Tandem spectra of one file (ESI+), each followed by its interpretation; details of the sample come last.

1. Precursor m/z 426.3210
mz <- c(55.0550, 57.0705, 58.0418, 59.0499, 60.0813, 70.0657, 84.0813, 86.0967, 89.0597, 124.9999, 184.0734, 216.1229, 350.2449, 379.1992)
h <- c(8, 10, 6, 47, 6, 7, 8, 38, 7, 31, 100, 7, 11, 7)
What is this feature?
Low-mass fragments fit 89.0597 C4H9O2+, 86.0967 C5H12N+, 84.0813 C5H10N+, 70.0657 C4H8N+, 60.0813 C3H10N+, 59.0499 C3H7O+, 57.0705 C4H9+, 55.0550 C4H7+. Observed at 353 s.

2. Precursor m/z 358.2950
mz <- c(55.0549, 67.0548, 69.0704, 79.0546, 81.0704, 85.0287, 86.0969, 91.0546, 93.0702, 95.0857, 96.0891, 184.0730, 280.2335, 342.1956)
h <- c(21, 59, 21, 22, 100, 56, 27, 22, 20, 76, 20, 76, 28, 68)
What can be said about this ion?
Low-mass fragments fit 95.0857 C7H11+, 93.0702 C7H9+, 91.0546 C7H7+, 86.0969 C5H12N+, 85.0287 C4H5O2+, 81.0704 C6H9+, 79.0546 C6H7+, 69.0704 C5H9+, 67.0548 C5H7+, 55.0549 C4H7+. Possible markers: 91.0546 (benzyl or tropylium). Observed at 353 s.

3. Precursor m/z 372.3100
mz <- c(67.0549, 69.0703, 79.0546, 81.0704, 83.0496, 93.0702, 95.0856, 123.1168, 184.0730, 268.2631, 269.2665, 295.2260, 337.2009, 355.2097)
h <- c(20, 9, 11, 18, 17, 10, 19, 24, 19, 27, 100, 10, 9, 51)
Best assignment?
The ion is C21H42NO4+. A better scan would help confirm this. Observed at 353 s.

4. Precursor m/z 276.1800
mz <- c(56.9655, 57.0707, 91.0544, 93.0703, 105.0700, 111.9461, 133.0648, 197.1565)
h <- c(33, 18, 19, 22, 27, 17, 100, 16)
annotation <- c(NA, "C4H9+", "C7H7+ (loss of C6H19NO5)", "C7H9+ (loss of C6H17NO5)", "C8H9+ (loss of C5H17NO5)", NA, "C9H9O+ (loss of C4H17NO4)", NA)
Best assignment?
Ion formula probably C13H26NO5+. A better scan would help confirm this. Estimated probability 0.80. Observed at 353 s.

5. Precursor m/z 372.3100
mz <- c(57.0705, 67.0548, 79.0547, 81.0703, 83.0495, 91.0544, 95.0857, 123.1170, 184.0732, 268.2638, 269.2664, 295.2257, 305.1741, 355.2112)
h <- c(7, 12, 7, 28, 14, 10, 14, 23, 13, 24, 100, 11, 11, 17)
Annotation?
The ion is C21H42NO4+. A better scan would help confirm this. Observed at 353 s.

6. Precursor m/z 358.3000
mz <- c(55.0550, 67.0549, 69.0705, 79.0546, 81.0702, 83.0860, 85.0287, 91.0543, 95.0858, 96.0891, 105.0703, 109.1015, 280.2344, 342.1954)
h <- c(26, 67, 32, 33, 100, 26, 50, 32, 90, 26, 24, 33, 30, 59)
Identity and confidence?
Low-mass fragments fit 109.1015 C8H13+, 105.0703 C8H9+, 95.0858 C7H11+, 91.0543 C7H7+, 85.0287 C4H5O2+, 83.0860 C6H11+, 81.0702 C6H9+, 79.0546 C6H7+, 69.0705 C5H9+, 67.0549 C5H7+, 55.0550 C4H7+. Possible markers: 91.0543 (benzyl or tropylium). Observed at 354 s.

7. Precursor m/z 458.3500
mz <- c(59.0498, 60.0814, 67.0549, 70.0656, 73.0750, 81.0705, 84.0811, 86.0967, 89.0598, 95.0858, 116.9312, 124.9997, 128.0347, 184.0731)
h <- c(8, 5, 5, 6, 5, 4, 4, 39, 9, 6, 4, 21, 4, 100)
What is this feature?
Low-mass fragments fit 95.0858 C7H11+, 89.0598 C4H9O2+, 86.0967 C5H12N+, 70.0656 C4H8N+, 67.0549 C5H7+, 60.0814 C3H10N+, 59.0498 C3H7O+. Observed at 354 s.

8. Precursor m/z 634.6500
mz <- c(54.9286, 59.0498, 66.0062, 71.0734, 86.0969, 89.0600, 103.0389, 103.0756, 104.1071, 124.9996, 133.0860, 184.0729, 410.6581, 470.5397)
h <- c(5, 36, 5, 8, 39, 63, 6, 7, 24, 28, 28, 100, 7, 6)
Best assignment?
Low-mass fragments fit 104.1071 C5H14NO+, 103.0389 C4H7O3+, 89.0600 C4H9O2+, 86.0969 C5H12N+, 59.0498 C3H7O+. Possible markers: 104.1071 (choline), 89.0600 (polyethylene glycol unit). Observed at 354 s.

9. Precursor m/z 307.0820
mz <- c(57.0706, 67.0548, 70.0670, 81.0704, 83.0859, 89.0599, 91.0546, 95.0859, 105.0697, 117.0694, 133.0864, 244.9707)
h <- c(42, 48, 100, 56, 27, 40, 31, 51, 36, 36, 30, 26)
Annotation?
Ion formula probably C16H11N4O3+. The call may need more than this one scan. Observed at 354 s.

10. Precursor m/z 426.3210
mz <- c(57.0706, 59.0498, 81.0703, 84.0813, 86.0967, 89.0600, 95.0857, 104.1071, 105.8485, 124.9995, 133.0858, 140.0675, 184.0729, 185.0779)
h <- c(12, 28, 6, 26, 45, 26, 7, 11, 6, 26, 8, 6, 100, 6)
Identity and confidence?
Low-mass fragments fit 104.1071 C5H14NO+, 95.0857 C7H11+, 89.0600 C4H9O2+, 86.0967 C5H12N+, 84.0813 C5H10N+, 81.0703 C6H9+, 59.0498 C3H7O+, 57.0706 C4H9+. Possible markers: 89.0600 (polyethylene glycol unit), 84.0813 (lysine or pipecolate immonium). Observed at 355 s.

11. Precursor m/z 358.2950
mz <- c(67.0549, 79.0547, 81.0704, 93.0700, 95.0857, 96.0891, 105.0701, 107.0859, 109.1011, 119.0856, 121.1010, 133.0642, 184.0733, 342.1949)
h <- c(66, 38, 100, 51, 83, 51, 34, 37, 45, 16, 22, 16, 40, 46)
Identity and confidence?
Tentative formulas, best first: C20H40NO4+ (score 0.54, explains 85%). Under C20H40NO4+: assigned ions: 133.0642 C9H9O+, 121.1010 C9H13+, 119.0856 C9H11+, 109.1011 C8H13+, 107.0859 C8H11+, 105.0701 C8H9+, 95.0857 C7H11+, 93.0700 C7H9+, 81.0704 C6H9+, 79.0547 C6H7+, 67.0549 C5H7+. Observed at 355 s.

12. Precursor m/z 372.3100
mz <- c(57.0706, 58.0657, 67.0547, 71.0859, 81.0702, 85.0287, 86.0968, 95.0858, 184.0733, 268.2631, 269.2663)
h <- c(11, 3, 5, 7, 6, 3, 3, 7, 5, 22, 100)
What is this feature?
Ion formula probably C21H42NO4+. A better scan would help confirm this. Observed at 355 s.

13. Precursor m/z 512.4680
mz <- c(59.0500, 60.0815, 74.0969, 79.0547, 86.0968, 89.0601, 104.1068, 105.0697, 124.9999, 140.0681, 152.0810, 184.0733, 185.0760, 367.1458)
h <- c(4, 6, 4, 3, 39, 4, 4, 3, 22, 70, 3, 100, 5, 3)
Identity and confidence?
Low-mass fragments fit 86.0968 C5H12N+, 60.0815 C3H10N+. Observed at 355 s.

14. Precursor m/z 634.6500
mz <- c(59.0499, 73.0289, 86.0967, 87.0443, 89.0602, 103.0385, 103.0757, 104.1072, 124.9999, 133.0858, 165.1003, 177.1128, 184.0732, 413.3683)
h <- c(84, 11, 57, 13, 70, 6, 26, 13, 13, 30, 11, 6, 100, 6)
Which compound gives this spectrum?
Low-mass fragments fit 104.1072 C5H14NO+, 103.0385 C4H7O3+, 89.0602 C4H9O2+, 87.0443 C4H7O2+, 86.0967 C5H12N+, 73.0289 C3H5O2+, 59.0499 C3H7O+. Possible markers: 89.0602 (polyethylene glycol unit). Observed at 356 s.

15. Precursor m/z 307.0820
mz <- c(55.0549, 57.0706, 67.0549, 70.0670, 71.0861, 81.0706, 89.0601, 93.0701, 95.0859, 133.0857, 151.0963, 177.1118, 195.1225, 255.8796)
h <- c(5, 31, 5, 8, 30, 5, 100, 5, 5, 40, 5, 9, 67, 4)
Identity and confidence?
Ion formula probably C16H11N4O3+. The call may need more than this one scan. Observed at 356 s.

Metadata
Source: Papio
Instrument: Q Exactive
Preparation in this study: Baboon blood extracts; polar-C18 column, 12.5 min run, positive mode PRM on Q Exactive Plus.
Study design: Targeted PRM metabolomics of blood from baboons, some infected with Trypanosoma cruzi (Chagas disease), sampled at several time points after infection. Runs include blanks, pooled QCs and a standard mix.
Material: blood
Method: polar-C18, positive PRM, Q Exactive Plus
Project: Massive UTEP BB Pos PRM 04192019
